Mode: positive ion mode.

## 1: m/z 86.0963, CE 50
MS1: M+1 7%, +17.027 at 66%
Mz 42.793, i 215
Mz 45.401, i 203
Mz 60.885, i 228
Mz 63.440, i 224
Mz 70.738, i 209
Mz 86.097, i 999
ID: The ion is C5H12N+. A better scan would help confirm this. Observed at 12.8 min.

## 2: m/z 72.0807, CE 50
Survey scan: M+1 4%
Mz 44.050, i 91, annotation C2H6N+ (loss of C2H4)
Mz 52.891, i 59
Mz 55.054, i 313, annotation C4H7+ (loss of NH3)
Mz 65.944, i 75
Mz 72.081, i 999, annotation precursor
ID: C4H10N+; most likely C4H9N as [M+H]+. No structure assigned. (p = 0.84). Observed at 12.8 min.

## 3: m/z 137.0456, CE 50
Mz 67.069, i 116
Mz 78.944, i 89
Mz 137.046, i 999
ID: The ion is C5H5N4O+. A better scan would help confirm this. Observed at 12.8 min.

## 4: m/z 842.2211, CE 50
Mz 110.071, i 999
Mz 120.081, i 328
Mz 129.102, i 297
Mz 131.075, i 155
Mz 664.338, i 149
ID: By mass alone: 129.102 C6H13N2O+, 120.081 C8H10N+, 110.071 C5H8N3+. Possible markers: 120.081 (phenylalanine immonium), 110.071 (histidine immonium). The spectrum may be mixed. Observed at 12.8 min.

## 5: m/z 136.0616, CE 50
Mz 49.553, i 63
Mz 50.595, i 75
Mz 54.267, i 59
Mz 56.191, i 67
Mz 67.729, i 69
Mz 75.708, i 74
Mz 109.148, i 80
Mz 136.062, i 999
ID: The ion is C5H6N5+. A better scan would help confirm this. Observed at 12.8 min.

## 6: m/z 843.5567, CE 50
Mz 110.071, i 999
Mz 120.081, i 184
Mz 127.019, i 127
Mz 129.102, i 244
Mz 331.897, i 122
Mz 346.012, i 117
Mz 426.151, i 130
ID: By mass alone: 129.102 C6H13N2O+, 110.071 C5H8N3+. Possible markers: 110.071 (histidine immonium). The spectrum may be mixed. Observed at 12.8 min.

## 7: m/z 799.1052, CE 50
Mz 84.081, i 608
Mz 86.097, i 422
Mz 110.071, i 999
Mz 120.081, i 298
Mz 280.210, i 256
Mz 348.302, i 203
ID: By mass alone: 110.071 C5H8N3+, 86.097 C5H12N+, 84.081 C5H10N+. Possible markers: 110.071 (histidine immonium), 86.097 (leucine or isoleucine immonium), 84.081 (lysine or pipecolate immonium). The spectrum may be mixed. Observed at 12.8 min.

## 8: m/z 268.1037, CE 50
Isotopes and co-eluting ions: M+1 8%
Mz 61.084, i 104
Mz 72.226, i 78
Mz 136.062, i 999, annotation C5H6N5+ (loss of C5H8O4)
Mz 191.565, i 85
Mz 228.425, i 171
ID: The ion is C10H14N5O4+. A better scan would help confirm this. (p = 0.97). Observed at 12.8 min.
Candidates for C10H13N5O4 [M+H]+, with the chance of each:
  2-(hydroxymethyl)-5-(2-imino-1H-purin-9-yl)oxolane-3,4-diol, N=c1nc2c(c[nH]1)ncn2C1OC(CO)C(O)C1O, p=14%
  Adenosine, Nc1ncnc2c1ncn2C1OC(CO)C(O)C1O, p=4%
  2-(6-aminopurin-9-yl)oxane-3,4,5-triol, Nc1ncnc2c1ncn2C1OCC(O)C(O)C1O, p=4%
  none of these, p=78%

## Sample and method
Source: Homo sapiens (uninfected)
Instrument: Thermo Orbitrap Exploris 240
Sample metadata: health: uninfected; time: 8 h; treatment: vehicle (DMSO); material: red blood cells; chromatography: HILIC; Atlantis Premier BEH Z-HILIC (100 x 2.1mm, 1.7um)
Title: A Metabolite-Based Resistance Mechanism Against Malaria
